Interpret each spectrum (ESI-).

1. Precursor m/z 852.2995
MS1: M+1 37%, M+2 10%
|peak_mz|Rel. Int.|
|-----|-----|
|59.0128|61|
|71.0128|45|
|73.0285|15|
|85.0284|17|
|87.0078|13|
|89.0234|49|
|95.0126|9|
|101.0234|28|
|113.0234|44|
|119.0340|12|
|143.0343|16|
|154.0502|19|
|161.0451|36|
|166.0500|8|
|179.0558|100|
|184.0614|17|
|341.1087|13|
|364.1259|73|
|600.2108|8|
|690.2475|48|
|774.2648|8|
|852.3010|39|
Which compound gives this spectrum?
The ion is C32H54NO25-. RT 917 s.

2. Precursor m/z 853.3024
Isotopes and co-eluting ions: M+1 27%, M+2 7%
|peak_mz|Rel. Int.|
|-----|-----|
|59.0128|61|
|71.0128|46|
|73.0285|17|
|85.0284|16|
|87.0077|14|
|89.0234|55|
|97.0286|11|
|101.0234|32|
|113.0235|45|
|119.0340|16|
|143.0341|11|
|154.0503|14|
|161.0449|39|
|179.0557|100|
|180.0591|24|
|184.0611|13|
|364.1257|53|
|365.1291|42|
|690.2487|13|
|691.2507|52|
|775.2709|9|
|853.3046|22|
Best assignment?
The ion is C32H54NO25-. The selected precursor is its M+1 isotope peak. RT 908 s.

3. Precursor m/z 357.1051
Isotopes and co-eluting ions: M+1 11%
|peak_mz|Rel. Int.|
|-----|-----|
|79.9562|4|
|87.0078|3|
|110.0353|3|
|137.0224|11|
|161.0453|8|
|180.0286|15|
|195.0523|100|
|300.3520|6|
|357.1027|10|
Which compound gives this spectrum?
Neutral losses: C6H10O5 to 195.0523. Ranked ion formulas (unconfirmed): C13H17N4O8- 0.70. If right, neutral C13H18N4O8, [M-H]-. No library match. RT 346 s.

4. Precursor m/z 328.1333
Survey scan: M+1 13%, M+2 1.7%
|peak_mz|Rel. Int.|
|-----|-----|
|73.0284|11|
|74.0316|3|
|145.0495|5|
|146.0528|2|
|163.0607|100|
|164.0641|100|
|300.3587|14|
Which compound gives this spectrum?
Ranked ion formulas (unconfirmed): C14H22N3O4S- 0.49. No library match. RT 494 s.

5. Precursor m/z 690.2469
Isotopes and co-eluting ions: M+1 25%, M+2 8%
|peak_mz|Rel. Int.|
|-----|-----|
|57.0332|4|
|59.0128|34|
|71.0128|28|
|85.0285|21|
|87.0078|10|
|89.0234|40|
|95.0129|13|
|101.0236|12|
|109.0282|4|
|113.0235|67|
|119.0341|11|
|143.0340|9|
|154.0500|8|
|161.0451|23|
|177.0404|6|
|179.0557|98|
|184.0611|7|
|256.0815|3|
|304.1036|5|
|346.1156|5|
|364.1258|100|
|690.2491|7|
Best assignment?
C26H44NO20-; most likely C26H45NO20 as [M-H]-. No structure assigned. RT 811 s.

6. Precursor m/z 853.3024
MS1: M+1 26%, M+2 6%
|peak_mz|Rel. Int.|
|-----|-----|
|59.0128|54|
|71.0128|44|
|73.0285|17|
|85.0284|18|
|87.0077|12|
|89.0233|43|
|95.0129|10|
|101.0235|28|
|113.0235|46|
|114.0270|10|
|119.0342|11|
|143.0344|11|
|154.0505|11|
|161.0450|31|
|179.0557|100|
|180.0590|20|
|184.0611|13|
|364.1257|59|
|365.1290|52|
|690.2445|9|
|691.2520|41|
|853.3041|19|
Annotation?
C32H54NO25-; most likely C32H55NO25 as [M-H]-. No structure assigned. The selected precursor is its M+1 isotope peak. RT 875 s.

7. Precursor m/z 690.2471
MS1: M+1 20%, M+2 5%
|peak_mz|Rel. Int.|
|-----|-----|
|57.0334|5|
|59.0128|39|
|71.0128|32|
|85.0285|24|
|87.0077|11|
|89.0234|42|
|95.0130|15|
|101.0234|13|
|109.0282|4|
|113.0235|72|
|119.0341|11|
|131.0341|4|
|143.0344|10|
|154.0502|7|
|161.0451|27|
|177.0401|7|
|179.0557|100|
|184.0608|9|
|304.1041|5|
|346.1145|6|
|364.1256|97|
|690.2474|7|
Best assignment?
C26H44NO20-; most likely C26H45NO20 as [M-H]-. No structure assigned. RT 829 s.

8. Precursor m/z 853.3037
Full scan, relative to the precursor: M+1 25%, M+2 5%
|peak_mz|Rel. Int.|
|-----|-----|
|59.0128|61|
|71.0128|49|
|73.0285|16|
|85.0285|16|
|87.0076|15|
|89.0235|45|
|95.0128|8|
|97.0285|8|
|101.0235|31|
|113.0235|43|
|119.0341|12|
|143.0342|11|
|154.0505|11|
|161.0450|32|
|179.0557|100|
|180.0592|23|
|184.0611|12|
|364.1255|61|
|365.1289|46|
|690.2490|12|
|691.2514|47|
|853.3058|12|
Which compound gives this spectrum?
The ion is C32H54NO25-. The selected precursor is its M+1 isotope peak. RT 882 s.

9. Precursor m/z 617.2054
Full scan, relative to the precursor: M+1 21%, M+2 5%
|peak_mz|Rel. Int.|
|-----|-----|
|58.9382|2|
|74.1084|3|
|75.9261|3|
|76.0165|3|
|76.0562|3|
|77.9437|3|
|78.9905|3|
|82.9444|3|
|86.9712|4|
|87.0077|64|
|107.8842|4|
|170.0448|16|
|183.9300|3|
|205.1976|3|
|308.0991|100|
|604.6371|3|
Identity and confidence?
The ion at 308.0991 would be the monomer if this is a proton-bound dimer. Ranked ion formulas (unconfirmed): C33H34FN4O3S2- 0.11. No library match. RT 645 s.

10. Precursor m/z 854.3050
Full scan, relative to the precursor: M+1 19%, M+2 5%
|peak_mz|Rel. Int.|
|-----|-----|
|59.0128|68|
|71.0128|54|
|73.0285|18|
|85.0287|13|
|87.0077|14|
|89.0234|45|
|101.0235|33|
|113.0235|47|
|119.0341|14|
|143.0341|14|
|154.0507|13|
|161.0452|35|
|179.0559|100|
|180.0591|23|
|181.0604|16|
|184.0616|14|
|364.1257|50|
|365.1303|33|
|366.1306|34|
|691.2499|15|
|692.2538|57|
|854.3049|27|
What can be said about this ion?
C32H54NO25-; most likely C32H55NO25 as [M-H]-. No structure assigned. The selected precursor is its M+2 isotope peak. RT 904 s.

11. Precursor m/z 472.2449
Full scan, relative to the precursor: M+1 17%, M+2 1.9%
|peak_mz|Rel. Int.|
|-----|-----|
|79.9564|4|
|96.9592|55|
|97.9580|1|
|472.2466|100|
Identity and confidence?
The ion is C24H39O7S-. The selected precursor is its M+1 isotope peak. RT 214 s.

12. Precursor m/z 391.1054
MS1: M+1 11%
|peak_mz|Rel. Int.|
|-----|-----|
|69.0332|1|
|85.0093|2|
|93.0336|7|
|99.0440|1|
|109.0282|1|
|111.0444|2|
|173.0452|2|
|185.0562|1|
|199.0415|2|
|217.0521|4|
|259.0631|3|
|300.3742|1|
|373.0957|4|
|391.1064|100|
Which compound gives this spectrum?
Neutral losses: H2O to 373.0957, C5H8O4 to 259.0631. Ranked ion formulas (unconfirmed): C20H15N4O5- 0.55. If right, neutral C20H16N4O5, [M-H]-. Assuming C20H15N4O5-: peaks explained: 373.0957 C20H13N4O4-, 199.0415 C12H7O3-. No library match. RT 602 s.

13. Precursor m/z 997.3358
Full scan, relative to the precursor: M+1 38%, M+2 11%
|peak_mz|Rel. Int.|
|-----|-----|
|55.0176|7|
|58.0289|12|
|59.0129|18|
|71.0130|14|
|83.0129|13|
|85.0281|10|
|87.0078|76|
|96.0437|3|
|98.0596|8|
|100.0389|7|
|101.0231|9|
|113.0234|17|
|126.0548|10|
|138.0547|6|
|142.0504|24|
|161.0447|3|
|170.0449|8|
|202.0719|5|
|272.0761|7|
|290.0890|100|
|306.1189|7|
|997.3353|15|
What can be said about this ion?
C37H61N2O29-; most likely C37H62N2O29 as [M-H]-. No structure assigned. RT 777 s.

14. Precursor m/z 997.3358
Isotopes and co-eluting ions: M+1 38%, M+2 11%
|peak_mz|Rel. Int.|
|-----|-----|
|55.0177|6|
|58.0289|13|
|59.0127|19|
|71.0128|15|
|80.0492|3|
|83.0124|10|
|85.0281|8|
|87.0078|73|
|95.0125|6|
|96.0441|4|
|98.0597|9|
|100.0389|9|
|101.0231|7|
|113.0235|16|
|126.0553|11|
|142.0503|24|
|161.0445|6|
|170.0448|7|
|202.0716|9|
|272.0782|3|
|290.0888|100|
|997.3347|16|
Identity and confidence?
C37H61N2O29-; most likely C37H62N2O29 as [M-H]-. No structure assigned. RT 777 s.
Fragment ions: 126.0553 C6H8NO2-; 142.0503 C6H8NO3-; 202.0716 C8H12NO5-; 290.0888 C11H16NO8-; 997.3347 C37H61N2O29- precursor
Chance of each structure for C37H62N2O29 [M-H]-: CC(=O)NC1C(O)CC(OCC2OC(OC3C(O)C(CO)OC(OC4C(O)C(CO)OC(OC(C(O)CO)C(O)C(O)C=O)C4O)C3NC(C)=O)C(O)C(O)C2O)(C(=O)O)OC1C(O)C(O)CO 0.08; Glycan LSTc, CC(=O)NC1C(OC2C(O)C(CO)OC(OC3C(CO)OC(O)C(O)C3O)C2O)OC(CO)C(OC2OC(COC3(C(=O)O)CC(O)C(NC(C)=O)C(C(O)C(O)CO)O3)C(O)C(O)C2O)C1O 0.04; something else 0.88

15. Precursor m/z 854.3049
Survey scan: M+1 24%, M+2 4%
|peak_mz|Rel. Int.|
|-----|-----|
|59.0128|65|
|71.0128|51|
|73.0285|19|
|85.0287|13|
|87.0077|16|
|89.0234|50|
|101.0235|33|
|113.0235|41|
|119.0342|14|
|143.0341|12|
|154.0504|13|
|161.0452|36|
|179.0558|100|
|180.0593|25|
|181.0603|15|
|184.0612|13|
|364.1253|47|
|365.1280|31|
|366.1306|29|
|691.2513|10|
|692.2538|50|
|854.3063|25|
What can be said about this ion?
Tentative composition C32H54NO25-. The selected precursor is its M+2 isotope peak. RT 896 s.

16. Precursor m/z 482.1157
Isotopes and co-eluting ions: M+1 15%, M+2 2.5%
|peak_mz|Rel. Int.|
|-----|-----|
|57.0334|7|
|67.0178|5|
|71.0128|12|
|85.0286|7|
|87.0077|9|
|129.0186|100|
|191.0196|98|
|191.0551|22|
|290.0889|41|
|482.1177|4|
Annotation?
Ranked ion formulas (unconfirmed): C25H19F3N3O2S- 0.55. If right, neutral C25H20F3N3O2S, [M-H]-. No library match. RT 624 s.

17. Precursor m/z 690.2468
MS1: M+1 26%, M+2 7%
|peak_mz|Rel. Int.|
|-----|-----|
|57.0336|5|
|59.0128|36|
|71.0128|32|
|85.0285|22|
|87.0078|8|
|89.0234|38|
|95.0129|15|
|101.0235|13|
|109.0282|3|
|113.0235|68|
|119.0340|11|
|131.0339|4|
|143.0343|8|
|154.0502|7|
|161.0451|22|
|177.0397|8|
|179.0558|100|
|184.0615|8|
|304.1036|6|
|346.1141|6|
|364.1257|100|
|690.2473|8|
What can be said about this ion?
C26H44NO20-; most likely C26H45NO20 as [M-H]-. No structure assigned. RT 814 s.

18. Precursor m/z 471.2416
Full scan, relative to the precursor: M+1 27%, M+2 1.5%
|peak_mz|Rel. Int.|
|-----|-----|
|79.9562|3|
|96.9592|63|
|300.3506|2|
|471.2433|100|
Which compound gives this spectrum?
Tentative composition C24H39O7S-. RT 229 s.

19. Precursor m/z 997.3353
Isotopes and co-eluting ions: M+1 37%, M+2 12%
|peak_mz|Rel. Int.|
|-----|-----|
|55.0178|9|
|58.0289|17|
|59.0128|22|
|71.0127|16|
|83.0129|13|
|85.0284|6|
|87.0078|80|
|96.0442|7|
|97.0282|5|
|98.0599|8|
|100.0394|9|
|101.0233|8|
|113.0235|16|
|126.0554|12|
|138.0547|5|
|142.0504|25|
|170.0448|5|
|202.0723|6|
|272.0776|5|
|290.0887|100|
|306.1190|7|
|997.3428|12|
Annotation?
C37H61N2O29-; most likely C37H62N2O29 as [M-H]-. No structure assigned. RT 780 s.

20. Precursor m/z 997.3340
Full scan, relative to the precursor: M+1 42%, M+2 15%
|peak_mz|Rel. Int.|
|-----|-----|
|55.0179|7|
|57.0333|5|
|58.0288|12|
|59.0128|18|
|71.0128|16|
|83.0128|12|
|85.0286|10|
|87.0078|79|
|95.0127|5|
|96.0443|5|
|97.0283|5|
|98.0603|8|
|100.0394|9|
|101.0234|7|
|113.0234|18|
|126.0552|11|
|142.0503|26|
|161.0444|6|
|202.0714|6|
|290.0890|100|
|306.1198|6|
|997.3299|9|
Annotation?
C37H61N2O29-; most likely C37H62N2O29 as [M-H]-. No structure assigned. RT 783 s.

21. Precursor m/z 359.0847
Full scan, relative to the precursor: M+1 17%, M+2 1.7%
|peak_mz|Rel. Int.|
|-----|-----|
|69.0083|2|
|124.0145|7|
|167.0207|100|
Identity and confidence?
Tentative composition C11H19O13-. This ion alone may not settle the call. RT 586 s.
Fragment ions: 167.0207 C4H7O7-

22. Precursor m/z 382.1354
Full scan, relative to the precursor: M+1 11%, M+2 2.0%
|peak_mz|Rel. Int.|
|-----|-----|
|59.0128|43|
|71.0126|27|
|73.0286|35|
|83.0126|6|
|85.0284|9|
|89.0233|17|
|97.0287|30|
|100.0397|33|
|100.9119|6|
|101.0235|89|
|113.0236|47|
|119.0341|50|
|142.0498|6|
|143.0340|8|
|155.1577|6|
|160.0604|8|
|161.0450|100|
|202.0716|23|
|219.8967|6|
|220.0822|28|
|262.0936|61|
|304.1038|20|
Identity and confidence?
C14H24NO11-; most likely C14H25NO11 as [M-H]-. No structure assigned. RT 727 s.

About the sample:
Source: Homo sapiens
Instrument: Thermo Q Exactive HF hybrid Orbitrap
Study design: Global polar stool metabolomics in children at high risk of peanut allergy, comparing those who developed peanut allergy with those who stayed tolerant. Stool was sampled in infancy and again in mid-childhood from the same children.
Material: feces
Time: infancy
Clinical group: peanut allergic
This injection: allergic infant: Allergic infant; chromatography: HILIC; SeQuant ZIC-pHILIC (150 x 2.1 mm,5um)
Project: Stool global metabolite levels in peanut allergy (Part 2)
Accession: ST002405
